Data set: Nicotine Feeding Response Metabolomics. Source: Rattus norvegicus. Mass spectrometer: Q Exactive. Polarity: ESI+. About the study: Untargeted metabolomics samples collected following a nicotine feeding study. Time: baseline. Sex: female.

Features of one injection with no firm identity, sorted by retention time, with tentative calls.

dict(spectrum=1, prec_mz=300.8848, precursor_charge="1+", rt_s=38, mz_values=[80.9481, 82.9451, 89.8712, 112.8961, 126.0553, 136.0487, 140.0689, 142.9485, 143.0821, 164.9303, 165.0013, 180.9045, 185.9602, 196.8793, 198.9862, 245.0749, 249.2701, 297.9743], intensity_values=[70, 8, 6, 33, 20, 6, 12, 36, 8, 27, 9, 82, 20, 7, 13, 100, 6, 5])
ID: No confident match or formula.

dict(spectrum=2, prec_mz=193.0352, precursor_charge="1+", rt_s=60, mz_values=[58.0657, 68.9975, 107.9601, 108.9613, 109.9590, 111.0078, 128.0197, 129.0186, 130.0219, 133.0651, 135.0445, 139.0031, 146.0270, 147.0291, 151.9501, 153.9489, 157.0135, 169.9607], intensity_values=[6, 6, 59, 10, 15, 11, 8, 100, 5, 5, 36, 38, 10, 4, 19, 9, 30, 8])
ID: Likely Citric acid, O=C(O)CC(O)(CC(=O)O)C(=O)O (C6H8O7, [M+H]+). Class: Carboxylic acids and derivatives. This scan alone may not settle the call. Estimated probability 0.81.
Assigned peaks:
68.9975 = C3HO2+
111.0078 = C5H3O3+
129.0186 = C5H5O4+
157.0135 = C6H5O5+
Structure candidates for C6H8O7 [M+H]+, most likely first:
Citric acid, O=C(O)CC(O)(CC(=O)O)C(=O)O, p=81%
not listed, p=19%

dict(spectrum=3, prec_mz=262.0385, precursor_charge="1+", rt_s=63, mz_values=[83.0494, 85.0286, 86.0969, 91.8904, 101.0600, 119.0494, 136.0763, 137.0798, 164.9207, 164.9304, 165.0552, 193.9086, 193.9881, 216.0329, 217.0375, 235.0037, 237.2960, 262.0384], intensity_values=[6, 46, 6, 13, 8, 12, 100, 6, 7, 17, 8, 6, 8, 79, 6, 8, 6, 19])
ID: [M+H]+ of C9H11NO6S; best candidate, uncertain: tyrosine O-sulfate, NC(Cc1ccc(OS(=O)(=O)O)cc1)C(=O)O. Class: Carboxylic acids and derivatives. Estimated probability 0.63.
Assigned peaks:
83.0494 = C5H7O+
85.0286 = C4H5O2+
101.0600 = C5H9O2+
119.0494 = C8H7O+
136.0763 = C8H10NO+
165.0552 = C9H9O3+
216.0329 = C8H10NO4S+
262.0384 = C9H12NO6S+ (precursor)
Structure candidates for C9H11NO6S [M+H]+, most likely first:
tyrosine O-sulfate, NC(Cc1ccc(OS(=O)(=O)O)cc1)C(=O)O, p=63%
N-sulfotyrosine, O=C(O)C(Cc1ccc(O)cc1)NS(=O)(=O)O, p=7%
not listed, p=30%

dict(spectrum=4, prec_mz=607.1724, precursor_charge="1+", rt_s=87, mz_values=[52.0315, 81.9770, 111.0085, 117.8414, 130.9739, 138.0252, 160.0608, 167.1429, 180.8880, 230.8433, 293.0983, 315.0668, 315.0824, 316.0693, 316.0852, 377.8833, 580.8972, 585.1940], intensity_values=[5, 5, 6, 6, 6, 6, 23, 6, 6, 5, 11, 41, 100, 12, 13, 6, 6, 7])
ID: Tentatively EDTA, O=C(O)CN(CCN(CC(=O)O)CC(=O)O)CC(=O)O or a related isomer (C10H16N2O8, [2M+Na]+). This ion alone may not settle the call. Estimated probability 0.51.
Assigned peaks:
111.0085 = C5H3O3+
160.0608 = C6H10NO4+
167.1429 = C11H19O+
293.0983 = C10H17N2O8+
315.0824 = C12H15N2O8+

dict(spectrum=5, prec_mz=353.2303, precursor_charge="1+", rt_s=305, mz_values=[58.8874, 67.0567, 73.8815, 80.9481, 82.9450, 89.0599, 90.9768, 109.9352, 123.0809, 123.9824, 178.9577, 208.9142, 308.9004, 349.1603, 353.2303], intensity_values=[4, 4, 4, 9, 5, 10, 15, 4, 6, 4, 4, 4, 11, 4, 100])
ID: Ion formula C18H34NaO5+; adduct and structure open. This ion alone may not settle the call.

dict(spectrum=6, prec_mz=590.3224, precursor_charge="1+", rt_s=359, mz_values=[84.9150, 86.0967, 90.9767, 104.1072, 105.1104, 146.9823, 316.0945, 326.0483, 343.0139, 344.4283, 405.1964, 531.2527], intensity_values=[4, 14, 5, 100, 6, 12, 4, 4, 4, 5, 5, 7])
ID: A weak lead: LPC 22:6, C30H50NO7P, [M+Na]+. This scan alone may not settle the call. Estimated probability 0.65.
Assigned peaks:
86.0967 = C5H12N+
104.1072 = C5H14NO+
146.9823 = C2H5NaO4P+
